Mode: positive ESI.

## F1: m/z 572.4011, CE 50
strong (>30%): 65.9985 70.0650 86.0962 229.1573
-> Ion formula probably C28H54N5O7+. This spectrum alone may not be enough to confirm it. tR 1.2 min.
Peaks: 70.0650 = C4H8N+ | 86.0962 = C5H12N+ | 229.1573 = C14H19N3+•

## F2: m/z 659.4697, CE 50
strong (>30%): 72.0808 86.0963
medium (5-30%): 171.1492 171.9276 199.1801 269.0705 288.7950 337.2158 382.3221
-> Ion formula probably C32H63N6O8+. tR 1.2 min.
Peaks: 72.0808 = C4H10N+ | 86.0963 = C5H12N+ | 171.1492 = C9H19N2O+ | 199.1801 = C11H23N2O+ | 337.2158 = C23H29O2+
Structure candidates for C16H31N3O4 [2M+H]+, most likely first: Val-Leu-Val, CC(C)CC(NC(=O)C(N)C(C)C)C(=O)NC(C(=O)O)C(C)C, p=0.18 | Val-Val-Ile, CCC(C)C(NC(=O)C(NC(=O)C(N)C(C)C)C(C)C)C(=O)O, p=0.08 | Val-Ile-Val, CCC(C)C(NC(=O)C(N)C(C)C)C(=O)NC(C(=O)O)C(C)C, p=0.05 | Val-Val-Leu, CC(C)CC(NC(=O)C(NC(=O)C(N)C(C)C)C(C)C)C(=O)O, p=0.04 | other, p=0.65

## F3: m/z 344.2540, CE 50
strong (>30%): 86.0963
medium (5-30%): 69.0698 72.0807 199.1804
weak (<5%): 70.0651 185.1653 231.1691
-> [M+H]+ of C17H33N3O4; a weak lead is Leu-Ile-Val, CCC(C)C(NC(=O)C(N)CC(C)C)C(=O)NC(C(=O)O)C(C)C or something close to it. tR 1.2 min.
Peaks: 69.0698 = C5H9+ | 72.0807 = C4H10N+ | 86.0963 = C5H12N+ | 185.1653 = C10H21N2O+ | 199.1804 = C11H23N2O+
Structure candidates for C17H33N3O4 [M+H]+, most likely first: Ile-Ile-Val, CCC(C)C(N)C(=O)NC(C(=O)NC(C(=O)O)C(C)C)C(C)CC, p=0.18 | Leu-Ile-Val, CCC(C)C(NC(=O)C(N)CC(C)C)C(=O)NC(C(=O)O)C(C)C, p=0.07 | Ile-Leu-Val, CCC(C)C(N)C(=O)NC(CC(C)C)C(=O)NC(C(=O)O)C(C)C, p=0.07 | Leu-Leu-Val, CC(C)CC(N)C(=O)NC(CC(C)C)C(=O)NC(C(=O)O)C(C)C, p=0.05 | other, p=0.63

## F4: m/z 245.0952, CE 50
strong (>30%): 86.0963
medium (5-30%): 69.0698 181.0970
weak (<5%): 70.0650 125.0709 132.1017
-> Ion C10H17N2O3S+, likely [M+H]+ of C10H16N2O3S; structure open. Class: Carboxylic acids and derivatives. The spectrum may be mixed. tR 1.2 min.
Peaks: 69.0698 = C5H9+ | 86.0963 = C5H12N+ | 125.0709 = C6H9N2O+ | 181.0970 = C9H13N2O2+ loss of CH4OS
Structure candidates for C10H16N2O3S [M+H]+, most likely first: Cyclo(L-Pro-OMet), C[S+]([O-])CCC1NC(=O)C2CCCN2C1=O, p=0.15 | other, p=0.85

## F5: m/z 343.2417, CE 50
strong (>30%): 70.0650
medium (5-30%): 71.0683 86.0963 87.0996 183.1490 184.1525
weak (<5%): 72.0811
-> [M+H]+ of C17H31N3O4; a weak lead is diprotin A, CCC(C)C(N)C(=O)N1CCCC1C(=O)NC(C(=O)O)C(C)CC or something close to it. The selected precursor is its M+1 isotope peak. tR 1.2 min.

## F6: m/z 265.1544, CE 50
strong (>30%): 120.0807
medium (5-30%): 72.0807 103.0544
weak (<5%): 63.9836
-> Likely Phenylalanylvaline, CC(C)C(NC(=O)C(N)Cc1ccccc1)C(=O)O or a close isomer (C14H20N2O3, [M+H]+). tR 1.2 min.
Peaks: 72.0807 = C4H10N+ | 103.0544 = C8H7+ | 120.0807 = C8H10N+
Structure candidates for C14H20N2O3 [M+H]+, most likely first: Phenylalanylvaline, CC(C)C(NC(=O)C(N)Cc1ccccc1)C(=O)O, p=0.79 | other, p=0.21

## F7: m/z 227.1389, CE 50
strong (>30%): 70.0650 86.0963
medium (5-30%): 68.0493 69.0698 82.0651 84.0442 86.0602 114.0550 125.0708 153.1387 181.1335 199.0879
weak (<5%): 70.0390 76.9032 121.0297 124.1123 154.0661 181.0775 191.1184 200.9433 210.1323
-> Ion C11H19N2O3+, likely [M+H]+ of C11H18N2O3; structure open. The spectrum may be mixed. tR 1.2 min.
Peaks: 68.0493 = C4H6N+ | 69.0698 = C5H9+ | 70.0650 = C4H8N+ | 82.0651 = C5H8N+ | 84.0442 = C4H6NO+ | 86.0602 = C4H8NO+ | 86.0963 = C5H12N+ | 114.0550 = C5H8NO2+ | 124.1123 = C8H14N+ | 125.0708 = C6H9N2O+ | 153.1387 = C9H17N2+ loss of C2H2O3 | 181.1335 = C10H17N2O+ loss of CH2O2
Structure candidates for C11H18N2O3 [M+H]+, most likely first: CCC(C)C1NC(=O)C2C(O)CCN2C1=O, p=0.08 | CCC(C)C1NC(=O)C2CCC(O)N2C1=O, p=0.05 | cyclo(2-Hydroxy-Pro-Leu), CC(C)CC1NC(=O)C2(O)CCCN2C1=O, p=0.04 | Staphyloamide A, CCC(C)C1NC(=O)C2(O)CCCN2C1=O, p=0.04 | CC(C)CC1NC(=O)C2C(O)CCN2C1=O, p=0.03 | other, p=0.76

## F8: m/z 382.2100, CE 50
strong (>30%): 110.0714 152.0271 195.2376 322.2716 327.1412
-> Composition C17H33KN3O4+; not identified further. Another ion of the same compound would help confirm this. Some main peaks are unassigned, so the spectrum may be mixed. tR 1.2 min.

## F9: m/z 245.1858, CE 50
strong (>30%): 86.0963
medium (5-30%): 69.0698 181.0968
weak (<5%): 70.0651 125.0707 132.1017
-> [M+H]+ of C12H24N2O3; a weak lead is H-Leu-Ile-OH, CCC(C)C(NC(=O)C(N)CC(C)C)C(=O)O or something close to it. tR 1.3 min.
Peaks: 69.0698 = C5H9+ | 86.0963 = C5H12N+ | 125.0707 = C6H9N2O+

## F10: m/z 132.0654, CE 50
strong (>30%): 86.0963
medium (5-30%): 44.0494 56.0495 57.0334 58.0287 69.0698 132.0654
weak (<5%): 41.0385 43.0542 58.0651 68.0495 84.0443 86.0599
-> Composition C5H10NO3+; not identified further. Some main peaks are unassigned, so the spectrum may be mixed. The spectrum may be mixed. tR 1.3 min.

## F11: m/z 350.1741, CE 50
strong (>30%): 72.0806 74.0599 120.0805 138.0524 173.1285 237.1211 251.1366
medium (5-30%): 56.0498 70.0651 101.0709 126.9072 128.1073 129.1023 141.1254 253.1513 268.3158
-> Ion formula probably C14H28N3O5S+. The spectrum may be mixed. tR 1.3 min.
Peaks: 56.0498 = C3H6N+ | 70.0651 = C4H8N+ | 72.0806 = C4H10N+ | 74.0599 = C3H8NO+ | 101.0709 = C4H9N2O+ | 120.0805 = C8H10N+ | 128.1073 = C7H14NO+ | 129.1023 = C6H13N2O+ | 173.1285 = C8H17N2O2+
Structure candidates for C14H27N3O5S [M+H]+, most likely first: Thr-Val-Met, CSCCC(NC(=O)C(NC(=O)C(N)C(C)O)C(C)C)C(=O)O, p=0.30 | other, p=0.70

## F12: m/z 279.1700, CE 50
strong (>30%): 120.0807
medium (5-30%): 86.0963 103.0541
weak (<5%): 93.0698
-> [M+H]+ of C15H22N2O3; a weak lead is H-Phe-Leu-OH, CC(C)CC(NC(=O)C(N)Cc1ccccc1)C(=O)O or something close to it. tR 1.3 min.
Peaks: 86.0963 = C5H12N+ | 103.0541 = C8H7+ | 120.0807 = C8H10N+

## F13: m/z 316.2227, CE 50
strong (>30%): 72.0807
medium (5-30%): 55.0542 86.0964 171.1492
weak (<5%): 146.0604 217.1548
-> Likely CC(C)C(N)C(=O)NC(C(=O)NC(C(=O)O)C(C)C)C(C)C or a close isomer (C15H29N3O4, [M+H]+). tR 1.3 min.
Peaks: 55.0542 = C4H7+ | 72.0807 = C4H10N+ | 86.0964 = C5H12N+ | 171.1492 = C9H19N2O+
Structure candidates for C15H29N3O4 [M+H]+, most likely first: CC(C)C(N)C(=O)NC(C(=O)NC(C(=O)O)C(C)C)C(C)C, p=0.77 | other, p=0.23

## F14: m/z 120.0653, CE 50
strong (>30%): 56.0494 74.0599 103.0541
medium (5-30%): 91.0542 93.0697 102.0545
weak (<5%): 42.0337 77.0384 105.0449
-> Composition C4H10NO3+; not identified further. tR 1.3 min.

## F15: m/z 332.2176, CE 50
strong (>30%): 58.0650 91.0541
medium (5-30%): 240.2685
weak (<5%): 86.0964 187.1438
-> Ion C15H30N3O5+, likely [M+H]+ of C15H29N3O5; structure open. A better scan would help confirm this. The spectrum may be mixed. tR 1.3 min.
Peaks: 58.0650 = C3H8N+ | 86.0964 = C5H12N+ | 91.0541 = C7H7+
Structure candidates for C15H29N3O5 [M+H]+, most likely first: Ile-Thr-Val, CCC(C)C(N)C(=O)NC(C(=O)NC(C(=O)O)C(C)C)C(C)O, p=0.45 | Leu-Thr-Val, CC(C)CC(N)C(=O)NC(C(=O)NC(C(=O)O)C(C)C)C(C)O, p=0.07 | other, p=0.48

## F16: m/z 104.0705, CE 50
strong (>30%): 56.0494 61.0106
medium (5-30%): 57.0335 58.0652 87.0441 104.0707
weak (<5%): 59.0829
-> Ion C4H10NO2+, likely [M+H]+ of C4H9NO2; structure open. tR 1.3 min.
Peaks: 56.0494 = C3H6N+ loss of CH4O2 | 57.0335 = C3H5O+ loss of CH5NO | 58.0652 = C3H8N+ loss of CH2O2 | 87.0441 = C4H7O2+ loss of NH3 | 104.0707 = C4H10NO2+ (precursor)
Structure candidates for C4H9NO2 [M+H]+, most likely first: (3-aminooxetan-3-yl)methanol, NC1(CO)COC1, p=0.11 | other, p=0.89

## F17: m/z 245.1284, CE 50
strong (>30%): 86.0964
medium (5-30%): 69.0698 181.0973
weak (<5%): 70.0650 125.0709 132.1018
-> [M+H]+ of C14H16N2O2; a weak lead is cyclo(L-Phe-D-Pro), O=C1NC(Cc2ccccc2)C(=O)N2CCCC12 or something close to it. The spectrum may be mixed. tR 1.3 min.
Peaks: 69.0698 = C5H9+ | 86.0964 = C5H12N+ | 181.0973 = C9H13N2O2+ loss of C5H4
Structure candidates for C14H16N2O2 [M+H]+, most likely first: cyclo(L-Phe-D-Pro), O=C1NC(Cc2ccccc2)C(=O)N2CCCC12, p=0.44 | other, p=0.56

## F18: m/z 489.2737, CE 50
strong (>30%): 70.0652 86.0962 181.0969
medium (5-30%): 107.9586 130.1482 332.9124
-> By mass alone: 86.0962 C5H12N+, 70.0652 C4H8N+. Possible markers: 86.0962 (leucine or isoleucine immonium), 70.0652 (proline immonium). Ranked ion formulas (unconfirmed): C30H37N2O4+ (65% of fragment height). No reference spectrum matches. tR 1.3 min.

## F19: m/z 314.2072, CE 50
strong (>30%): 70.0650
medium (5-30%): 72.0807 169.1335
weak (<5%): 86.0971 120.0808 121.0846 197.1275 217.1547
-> [M+H]+ of C15H27N3O4; a weak lead is Pro-Val-Val, CC(C)C(NC(=O)C(NC(=O)C1CCCN1)C(C)C)C(=O)O or something close to it. tR 1.3 min.
Peaks: 70.0650 = C4H8N+ | 72.0807 = C4H10N+ | 169.1335 = C9H17N2O+
Structure candidates for C15H27N3O4 [M+H]+, most likely first: Pro-Val-Val, CC(C)C(NC(=O)C(NC(=O)C1CCCN1)C(C)C)C(=O)O, p=0.67 | other, p=0.33

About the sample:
Organism or sample type: Escherichia coli
MS platform: Thermo Orbitrap Exploris 240
Material: culture supernatant
Strain: clinical isolate
Dose: 4x MIC
Time: 0 h
Data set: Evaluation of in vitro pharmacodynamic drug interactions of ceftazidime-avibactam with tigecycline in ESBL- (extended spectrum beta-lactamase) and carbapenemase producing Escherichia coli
